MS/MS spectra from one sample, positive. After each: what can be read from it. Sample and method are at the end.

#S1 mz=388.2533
133.085 100 C6H13O3+ (*CCOCCOCCO)
89.059 79 C4H9O2+ (*CCOCCO)
177.111 25 C8H17O4+ (*CCOCCOCCOCCO)
371.226 10 C16H35O9+ (loss of NH3)
107.070 8 C4H11O3+ (*OCCOCCO)
327.200 4
283.174 3
87.044 3
239.148 3
221.138 2
131.070 2
Annotation?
[M+NH4]+ of C16H34O9, probably Octaethylene glycol, OCCOCCOCCOCCOCCOCCOCCOCCO. Likely class: Organooxygen compounds. (p = 0.89). Retention 188 s.
Possible structures for C16H34O9 [M+NH4]+ (probability): Octaethylene glycol, OCCOCCOCCOCCOCCOCCOCCOCCO, p=89%; other, p=11%

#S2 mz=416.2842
133.085 100 C6H13O3+
89.059 74 C4H9O2+
177.111 30 C8H17O4+
371.226 17 C16H35O9+ (loss of C2H7N)
134.089 6
107.070 6 C4H11O3+
327.200 5 C14H31O8+ (loss of C4H11NO)
283.174 4 C12H27O7+ (loss of C6H15NO2)
372.229 4
221.138 3
239.148 3
90.062 3
87.044 3
178.115 2
131.070 2
151.096 2
Annotation?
C18H42NO9+; most likely C18H38O9 as [M+NH4]+. No structure assigned. Likely class: Organooxygen compounds. (p = 0.84). Retention 188 s.
Possible structures for C18H38O9 [M+NH4]+ (probability): 3,6,9,12,15,18,21,24-octaoxahexacosan-1-ol, CCOCCOCCOCCOCCOCCOCCOCCOCCO, p=41%; other, p=59%

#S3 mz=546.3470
546.347 100 C24H52NO12+ precursor
264.180 19 C12H26NO5+
220.154 17 C10H22NO4+
308.206 16 C14H30NO6+
352.232 13 C16H34NO7+ (loss of C8H18O5)
176.128 8 C8H18NO3+
396.258 7 C18H38NO8+ (loss of C6H14O4)
114.091 6 C6H12NO+
309.209 2
353.235 2
265.183 2
440.284 2 C20H42NO9+ (loss of C4H10O3)
221.157 2
132.102 1 C6H14NO2+
397.261 1
89.059 1 C4H9O2+
70.065 1 C4H8N+
441.287 1
What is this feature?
C24H52NO12+; most likely C24H51NO12 as [M+H]+. No structure assigned. (p = 0.73). Retention 188 s.
Possible structures for C24H51NO12 [M+H]+ (probability): OCCOCCOCCOCCOCCOCCNCCOCCOCCOCCOCCOCCO, p=10%; OCCOCCOCCOCCNCCOCCOCCOCCOCCOCCOCCOCCO, p=8%; OCCOCCOCCOCCOCCNCCOCCOCCOCCOCCOCCOCCO, p=5%; other, p=77%

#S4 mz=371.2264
89.059 100 C4H9O2+
133.086 86 C6H13O3+
177.112 14 C8H17O4+ (loss of C8H18O5)
107.070 8 C4H11O3+
134.089 4
90.062 4
87.044 4
What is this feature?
Tentatively Octaethylene glycol, OCCOCCOCCOCCOCCOCCOCCOCCO (C16H34O9, [M+H]+). Likely class: Organooxygen compounds. (p = 0.57). Retention 192 s.
Possible structures for C16H34O9 [M+H]+ (probability): Octaethylene glycol, OCCOCCOCCOCCOCCOCCOCCOCCO, p=57%; other, p=43%

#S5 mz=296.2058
87.044 100 C4H7O2+
296.206 73 C13H30NO6+ precursor
131.070 59 C6H11O3+ (loss of C7H19NO3)
264.180 45 C12H26NO5+ (loss of CH4O)
219.122 42 C10H19O5+ (loss of C3H11NO)
89.059 20 C4H9O2+
103.038 19 C4H7O3+ (loss of C9H23NO3)
175.096 17
133.085 15 C6H13O3+ (loss of C7H17NO3)
177.112 14 C8H17O4+ (loss of C5H13NO2)
269.159 10
237.132 9 C10H21O6+ (loss of C3H9N)
251.149 8 C11H23O6+ (loss of C2H7N)
279.143 6
278.137 6
234.145 5
165.112 5 C7H17O4+ (loss of C6H13NO2)
147.065 5 C6H11O4+ (loss of C7H19NO2)
Which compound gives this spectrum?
Best ion formula, uncertain: C13H30NO6+. (p = 0.65). Retention 193 s.

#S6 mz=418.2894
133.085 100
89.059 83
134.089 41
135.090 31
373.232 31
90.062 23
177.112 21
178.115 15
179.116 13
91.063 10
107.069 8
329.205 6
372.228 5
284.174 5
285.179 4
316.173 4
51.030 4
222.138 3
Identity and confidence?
Losses from the precursor: C2H7N to 373.232. By mass alone: 133.085 C6H13O3+, 89.059 C4H9O2+. Retention 194 s.

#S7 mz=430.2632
103.038 100 C4H7O3+
133.085 88 C6H13O3+
89.059 62 C4H9O2+
87.044 53 C4H7O2+
131.070 26 C6H11O3+
177.112 26 C8H17O4+
147.065 20 C6H11O4+
175.096 14 C8H15O4+
385.206 14 C16H33O10+ (loss of C2H7N)
163.096 10 C7H15O4+
207.121 8 C9H19O5+
191.091 8 C8H15O5+
107.070 7 C4H11O3+
235.116 6 C10H19O6+ (loss of C8H21NO4)
113.059 5 C6H9O2+
219.122 5 C10H19O5+
103.075 4 C5H11O2+
339.200 4 C15H31O8+ (loss of C3H9NO2)
Which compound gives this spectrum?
Tentatively CCOC(=O)COCCOCCOCCOCCOCCOCCOCCO (C18H36O10, [M+NH4]+). Likely class: Carboxylic acids and derivatives. (p = 0.69). Retention 198 s.
Possible structures for C18H36O10 [M+NH4]+ (probability): CCOC(=O)COCCOCCOCCOCCOCCOCCOCCO, p=69%; COC(=O)CCOCCOCCOCCOCCOCCOCCOCCO, p=5%; other, p=26%

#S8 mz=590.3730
590.373 100 C26H56NO13+ precursor
220.154 26 C10H22NO4+
264.180 24 C12H26NO5+
308.206 20 C14H30NO6+
352.232 17 C16H34NO7+
396.258 13 C18H38NO8+ (loss of C8H18O5)
440.284 10 C20H42NO9+ (loss of C6H14O4)
114.091 9 C6H12NO+
176.128 9 C8H18NO3+
265.183 3
353.235 3
309.209 3
397.261 3
221.157 3
484.310 3 C22H46NO10+ (loss of C4H10O3)
441.287 2
89.059 2 C4H9O2+
132.102 2 C6H14NO2+
Annotation?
Best ion formula, uncertain: C26H56NO13+. (p = 0.53). Retention 199 s.
Possible structures for C26H55NO13 [M+H]+ (probability): OCCOCCOCCOCCOCCOCCNCCOCCOCCOCCOCCOCCOCCO, p=6%; NCCOCCOCCOCCOCCOCCOCCOCCOCCOCCOCCOCCOCCO, p=5%; other, p=89%

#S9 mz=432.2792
133.085 100 C6H13O3+ (*CCOCCOCCO)
89.059 82 C4H9O2+ (*CCOCCO)
177.112 24 C8H17O4+ (*CCOCCOCCOCCO)
107.070 7 C4H11O3+ (*OCCOCCO)
87.044 5 C4H7O2+
415.252 4
131.070 3
221.137 2
151.096 2
371.227 2
Best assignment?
[M+NH4]+ of C18H38O10, probably Nonaethylene glycol, OCCOCCOCCOCCOCCOCCOCCOCCOCCO. Likely class: Organooxygen compounds. (p = 0.88). Retention 203 s.
Possible structures for C18H38O10 [M+NH4]+ (probability): Nonaethylene glycol, OCCOCCOCCOCCOCCOCCOCCOCCOCCO, p=88%; other, p=12%

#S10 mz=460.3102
133.085 100 C6H13O3+
89.059 76 C4H9O2+
177.111 26 C8H17O4+
415.252 7 C18H39O10+ (loss of C2H7N)
107.070 6 C4H11O3+
134.089 6
87.044 4
221.138 3
90.062 3
131.070 3
178.115 2
283.174 2
327.200 2
What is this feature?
Tentatively PEG-10EO, CCOCCOCCOCCOCCOCCOCCOCCOCCOCCO (C20H42O10, [M+NH4]+). Likely class: Organooxygen compounds. (p = 0.55). Retention 204 s.
Possible structures for C20H42O10 [M+NH4]+ (probability): PEG-10EO, CCOCCOCCOCCOCCOCCOCCOCCOCCOCCO, p=55%; other, p=45%

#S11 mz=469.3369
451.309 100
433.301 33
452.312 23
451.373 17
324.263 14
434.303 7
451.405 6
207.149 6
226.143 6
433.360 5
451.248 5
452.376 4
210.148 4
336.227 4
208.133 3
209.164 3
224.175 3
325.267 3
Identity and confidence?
Ion formula C24H45N4O5+; adduct and structure open. This scan alone may not settle the call. Much of the strong signal is not assigned to this ion. Retention 205 s.

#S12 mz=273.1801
114.091 100 C6H12NO+ (loss of C7H13NO3)
241.154 23 C12H21N2O3+ (loss of CH4O)
224.128 13 C12H18NO3+ (loss of CH7NO)
273.181 8 C13H25N2O4+ precursor
131.117 7 C6H15N2O+ (loss of C7H10O3)
129.054 6 C6H9O3+ (loss of C7H16N2O)
161.080 5 C7H13O4+ (loss of C6H12N2)
143.070 5 C7H11O3+ (loss of C6H14N2O)
206.117 4
96.080 3
128.070 3
115.094 3
115.075 2
Which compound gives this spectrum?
C13H25N2O4+; most likely C13H24N2O4 as [M+H]+. No structure assigned. Likely class: Fatty Acyls. (p = 0.99). Retention 206 s.
Possible structures for C13H24N2O4 [M+H]+ (probability): NC(=O)CCCCCNC(=O)CCCCCC(=O)O (in silico), p=7%; COC(=O)CCCCC(=O)NCCCCCC(N)=O (in silico), p=5%; other, p=88%

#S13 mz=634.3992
634.398 100 C28H60NO14+ precursor
264.180 33 C12H26NO5+
308.205 30 C14H30NO6+
220.153 30 C10H22NO4+
352.232 20 C16H34NO7+
396.257 18 C18H38NO8+
440.283 15 C20H42NO9+ (loss of C8H18O5)
114.091 14 C6H12NO+
176.127 12 C8H18NO3+
484.310 10 C22H46NO10+ (loss of C6H14O4)
309.209 4
265.183 4
397.260 4
221.157 3
353.235 3
441.287 3
528.336 3 C24H50NO11+ (loss of C4H10O3)
89.059 3 C4H9O2+
Annotation?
Best ion formula, uncertain: C28H60NO14+. (p = 0.59). Retention 209 s.
Possible structures for C28H59NO14 [M+H]+ (probability): NCCOCCOCCOCCOCCOCCOCCOCCOCCOCCOCCOCCOCCOCCO, p=6%; OCCOCCOCCOCCOCCOCCOCCNCCOCCOCCOCCOCCOCCOCCO, p=6%; OCCOCCOCCOCCOCCOCCNCCOCCOCCOCCOCCOCCOCCOCCO, p=5%; other, p=83%

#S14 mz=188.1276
170.117 100 C9H16NO2+ (loss of H2O)
168.057 39
188.127 29 C9H18NO3+ precursor
140.061 15
153.090 12 C9H13O2+ (loss of H2O + NH3)
156.102 12 C8H14NO2+ (loss of CH4O)
142.122 11 C8H16NO+ (loss of CH2O2)
135.080 9 C9H11O+ (loss of 2 H2O + NH3)
125.096 9 C8H13O+ (loss of CH5NO2)
160.074 6
87.977 6
121.153 5
68.059 5
69.021 5
103.066 5
54.066 5
58.983 5
Which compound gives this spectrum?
C9H18NO3+; most likely C9H17NO3 as [M+H]+. No structure assigned. (p = 0.88). Retention 211 s.

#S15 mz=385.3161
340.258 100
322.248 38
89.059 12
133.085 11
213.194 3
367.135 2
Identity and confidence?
Losses from the precursor: C2H7N to 340.258. By mass alone: 133.085 C6H13O3+, 89.059 C4H9O2+. Retention 214 s.

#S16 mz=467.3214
449.311 100 C24H41N4O4+ (loss of H2O)
354.238 76 C18H32N3O4+ (loss of C6H11NO)
337.211 42 C18H29N2O4+ (loss of C6H14N2O)
467.319 33 C24H43N4O5+ precursor
210.148 32 C12H20NO2+
227.175 20 C12H23N2O2+
96.080 20 C6H10N+
336.227 17 C18H30N3O3+ (loss of C6H13NO2)
228.159 8 C12H22NO3+
97.064 6 C6H9O+
353.254 6 C18H33N4O3+ (loss of C6H10O2)
450.314 6
244.201 6 C12H26N3O2+
224.127 6 C12H18NO3+
209.164 5 C12H21N2O+
223.144 4
340.259 4
366.238 3
Best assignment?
C24H43N4O5+; most likely C24H42N4O5 as [M+H]+. No structure assigned. Likely class: Lactams. (p = 0.87). Retention 214 s.

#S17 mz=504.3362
133.085 100 C6H13O3+
89.059 88 C4H9O2+
177.112 26 C8H17O4+
134.089 11
107.070 8 C4H11O3+
87.044 7 C4H7O2+
90.062 6
178.115 5
131.070 3
459.279 3
221.138 3
151.096 2
283.174 2
Annotation?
Tentatively CCOCCOCCOCCOCCOCCOCCOCCOCCOCCOCCO (C22H46O11, [M+NH4]+). Likely class: Organooxygen compounds. (p = 0.63). Retention 216 s.
Possible structures for C22H46O11 [M+NH4]+ (probability): CCOCCOCCOCCOCCOCCOCCOCCOCCOCCOCCO, p=63%; OCCOCCOCCOCCOCCCCOCCOCCOCCOCCOCCO, p=3%; other, p=34%

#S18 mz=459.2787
89.059 100 C4H9O2+ (*CCOCCO)
133.085 78 C6H13O3+ (*CCOCCOCCO)
177.112 13 C8H17O4+ (*CCOCCOCCOCCO)
107.070 8 C4H11O3+ (*OCCOCCO)
134.089 7
87.044 7 C4H7O2+
90.062 5
131.070 3
What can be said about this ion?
[M+H]+ of C20H42O11, probably decaethylene glycol, OCCOCCOCCOCCOCCOCCOCCOCCOCCOCCO. Likely class: Organooxygen compounds. (p = 0.71). Retention 218 s.
Possible structures for C20H42O11 [M+H]+ (probability): decaethylene glycol, OCCOCCOCCOCCOCCOCCOCCOCCOCCOCCO, p=71%; other, p=29%

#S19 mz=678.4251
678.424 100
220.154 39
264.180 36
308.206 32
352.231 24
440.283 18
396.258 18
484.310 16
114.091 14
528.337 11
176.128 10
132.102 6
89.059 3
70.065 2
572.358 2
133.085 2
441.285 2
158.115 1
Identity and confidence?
By mass alone: 133.085 C6H13O3+, 132.102 C6H14NO2+, 114.091 C6H12NO+, 89.059 C4H9O2+, 70.065 C4H8N+. Candidate ion formulas, none certain: C30H64NO15+, score 0.47. Retention 218 s.

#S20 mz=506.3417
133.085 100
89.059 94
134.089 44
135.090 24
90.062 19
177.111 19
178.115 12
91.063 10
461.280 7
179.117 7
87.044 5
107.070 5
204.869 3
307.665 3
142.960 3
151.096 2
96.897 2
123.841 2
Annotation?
By mass alone: 133.085 C6H13O3+, 107.070 C4H11O3+, 89.059 C4H9O2+, 87.044 C4H7O2+. Retention 220 s.

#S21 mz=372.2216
117.054 100 C5H9O3+
133.085 32 C6H13O3+ (*CCOCCOCCO)
89.059 25 C4H9O2+ (*CCOCCO)
161.080 12 C7H13O4+
177.112 7 C8H17O4+ (*CCOCCOCCOCCO)
355.196 3
59.049 3
107.070 3
87.044 3
297.675 3
131.070 2
Identity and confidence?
[M+NH4]+ of C15H30O9, probably COC(=O)COCCOCCOCCOCCOCCOCCO. Likely class: Carboxylic acids and derivatives. (p = 0.73). Retention 221 s.
Possible structures for C15H30O9 [M+NH4]+ (probability): COC(=O)COCCOCCOCCOCCOCCOCCO, p=73%; O=C(O)CCOCCOCCOCCOCCOCCOCCO, p=5%; other, p=22%

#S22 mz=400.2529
117.054 100 C5H9O3+
133.086 53 C6H13O3+
89.059 37 C4H9O2+
145.086 22 C7H13O3+
161.080 17 C7H13O4+
177.112 14 C8H17O4+
355.195 11 C15H31O9+ (loss of C2H7N)
87.043 9 C4H7O2+
101.059 8 C5H9O2+
131.070 5 C6H11O3+
99.043 5 C5H7O2+
103.038 5 C4H7O3+
247.026 4
175.097 4
382.089 4
189.111 4
287.842 3
308.211 3
Identity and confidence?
C17H38NO9+; most likely C17H34O9 as [M+NH4]+. No structure assigned. Likely class: Carboxylic acids and derivatives. (p = 0.85). Retention 222 s.
Possible structures for C17H34O9 [M+NH4]+ (probability): CCOCCOCCOCCOCCOCCOCCOCC(=O)OC, p=50%; CCOC(=O)CCOCCOCCOCCOCCOCCOCCO, p=14%; other, p=36%

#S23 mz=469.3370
469.337 100 C24H45N4O5+ precursor
451.326 16 C24H43N4O4+ (loss of H2O)
226.143 12 C12H20NO3+
452.330 8
243.170 7 C12H23N2O3+
353.206 7 C18H29N2O5+ (loss of C6H16N2)
227.175 7 C12H23N2O2+
100.112 6 C6H14N+
209.164 6 C12H21N2O+
433.316 2 C24H41N4O3+ (loss of 2 H2O)
354.209 1
227.146 1
434.319 1
228.178 1
210.148 1 C12H20NO2+
244.173 1
210.167 1
117.138 1 C6H17N2+
Identity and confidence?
C24H45N4O5+; most likely C24H44N4O5 as [M+H]+. No structure assigned. (p = 0.84). Retention 230 s.
Possible structures for C24H44N4O5 [M+H]+ (probability): O=C1CCCCC(=O)NCCCCCCNC(=O)CC(O)CCC(=O)NCCCCCCN1 (in silico), p=9%; O=C1CCCCC(=O)NCCCCCCNC(=O)C(O)CCCC(=O)NCCCCCCN1 (in silico), p=3%; O=C1CCCCC(=O)NCCCCC(O)CNC(=O)CCCCC(=O)NCCCCCCN1 (in silico), p=3%; other, p=85%

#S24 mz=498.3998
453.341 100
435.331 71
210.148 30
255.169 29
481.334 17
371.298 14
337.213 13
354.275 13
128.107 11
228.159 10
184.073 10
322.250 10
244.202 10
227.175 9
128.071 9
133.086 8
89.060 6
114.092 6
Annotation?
Losses from the precursor: C2H7N to 453.341. By mass alone: 133.086 C6H13O3+. Retention 236 s.

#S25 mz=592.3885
133.085 100 C6H13O3+
89.059 96 C4H9O2+
177.111 20 C8H17O4+
134.089 16
107.070 10 C4H11O3+
87.043 9 C4H7O2+
90.062 8
131.070 6 C6H11O3+
178.115 4
592.381 3 C26H58NO13+ precursor
175.096 3
What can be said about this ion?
C26H58NO13+; most likely C26H54O13 as [M+NH4]+. No structure assigned. Likely class: Organooxygen compounds. (p = 0.76). Retention 238 s.
Possible structures for C26H54O13 [M+NH4]+ (probability): CCOCCOCCOCCOCCOCCOCCOCCOCCOCCOCCOCCOCCO, p=43%; OCCOCCOCCOCCOCCOCCCCOCCOCCOCCOCCOCCOCCO, p=5%; other, p=52%

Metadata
Source given for the study: environmental samples
Instrument: LTQ Orbitrap Elite
Material: sea spray aerosol on filter
Study: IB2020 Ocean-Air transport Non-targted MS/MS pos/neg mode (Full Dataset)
